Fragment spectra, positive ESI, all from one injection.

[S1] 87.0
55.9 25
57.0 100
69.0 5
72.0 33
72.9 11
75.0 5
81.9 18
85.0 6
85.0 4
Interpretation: Reads as inorganic or metal-containing ion. RT 2.3 min.

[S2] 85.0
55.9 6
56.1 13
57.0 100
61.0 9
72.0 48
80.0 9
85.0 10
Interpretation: Reads as inorganic or metal-containing ion. RT 2.4 min.

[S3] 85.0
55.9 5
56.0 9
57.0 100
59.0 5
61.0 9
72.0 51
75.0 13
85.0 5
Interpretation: Reads as inorganic or metal-containing ion. RT 2.5 min.

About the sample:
Organism or sample type: Psiadia lucida
Preparation in this study: Plant extracts in hexane or methanol; LC-MS/MS with collision energies of 20 and 40 eV; different injection volumes.
Extract: hexane extract
Data set: LC-MS/MS analysis of Psiadia lucida from Madagascar
Tags: Psiadia, lucida, Madagascar
MassIVE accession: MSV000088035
